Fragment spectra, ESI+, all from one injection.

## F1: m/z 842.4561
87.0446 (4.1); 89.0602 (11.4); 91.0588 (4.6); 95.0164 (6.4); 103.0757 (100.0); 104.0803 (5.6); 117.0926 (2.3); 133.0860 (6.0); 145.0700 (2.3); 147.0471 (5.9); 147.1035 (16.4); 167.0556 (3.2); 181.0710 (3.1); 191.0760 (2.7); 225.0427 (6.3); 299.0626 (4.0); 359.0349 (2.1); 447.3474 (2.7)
Fragments with one fitting formula: 103.0757 C5H11O2+, 89.0602 C4H9O2+. No formula scored well. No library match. Elutes at 10.4 min.

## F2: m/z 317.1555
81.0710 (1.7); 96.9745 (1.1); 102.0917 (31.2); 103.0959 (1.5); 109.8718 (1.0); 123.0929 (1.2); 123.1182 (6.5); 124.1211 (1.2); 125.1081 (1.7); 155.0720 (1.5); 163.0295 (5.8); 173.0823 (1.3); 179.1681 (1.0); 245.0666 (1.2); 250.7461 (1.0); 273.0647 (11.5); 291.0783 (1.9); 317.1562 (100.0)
Fragments with one fitting formula: 125.1081 C7H13N2+, 102.0917 C5H12NO+. No formula scored well. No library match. Elutes at 1.8 min.

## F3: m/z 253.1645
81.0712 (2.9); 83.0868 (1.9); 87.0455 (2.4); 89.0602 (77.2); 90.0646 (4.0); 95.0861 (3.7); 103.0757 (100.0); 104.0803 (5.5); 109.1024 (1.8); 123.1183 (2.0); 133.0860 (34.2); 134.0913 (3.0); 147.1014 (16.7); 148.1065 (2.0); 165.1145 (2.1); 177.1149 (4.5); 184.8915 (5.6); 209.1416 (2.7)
[M+H]+ of C11H24O6; probably 2,5,8,11,14-Pentaoxahexadecan-16-ol, COCCOCCOCCOCCOCCO or a near isomer. Likely class: Organooxygen compounds. Elutes at 9.0 min.
Ranked candidates for C11H24O6 [M+H]+: 42% 2,5,8,11,14-Pentaoxahexadecan-16-ol, COCCOCCOCCOCCOCCO; 58% none of these
Fragment ions: 147.1014: C7H15O3+ loss of C4H10O3; 103.0757: C5H11O2+ loss of C6H14O4; 89.0602: C4H9O2+ loss of C7H16O4

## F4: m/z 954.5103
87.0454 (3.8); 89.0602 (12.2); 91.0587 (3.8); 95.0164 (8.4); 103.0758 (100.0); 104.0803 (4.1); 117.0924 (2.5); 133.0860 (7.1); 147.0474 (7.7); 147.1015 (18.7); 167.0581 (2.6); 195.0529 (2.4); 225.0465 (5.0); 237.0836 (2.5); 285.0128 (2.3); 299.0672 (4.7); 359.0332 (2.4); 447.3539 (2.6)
Fragments with one fitting formula: 103.0758 C5H11O2+, 89.0602 C4H9O2+. No formula scored well. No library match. Elutes at 10.6 min.

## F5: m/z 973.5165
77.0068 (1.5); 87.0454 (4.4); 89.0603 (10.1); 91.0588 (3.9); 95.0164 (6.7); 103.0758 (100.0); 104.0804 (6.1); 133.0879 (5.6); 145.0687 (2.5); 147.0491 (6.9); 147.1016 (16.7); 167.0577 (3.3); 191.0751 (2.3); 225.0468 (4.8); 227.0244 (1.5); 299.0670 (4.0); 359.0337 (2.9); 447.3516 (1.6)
Fragments with one fitting formula: 103.0758 C5H11O2+, 89.0603 C4H9O2+. No formula scored well. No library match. Elutes at 10.6 min.

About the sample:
Organism: Homo sapiens
Acquired on: Q Exactive
Study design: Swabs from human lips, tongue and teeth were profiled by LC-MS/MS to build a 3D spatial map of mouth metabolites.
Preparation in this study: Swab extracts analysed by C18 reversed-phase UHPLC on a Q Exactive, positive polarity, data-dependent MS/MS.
Method: C18 RP-UHPLC, Q Exactive, positive mode
Material: mouth swab
Dataset: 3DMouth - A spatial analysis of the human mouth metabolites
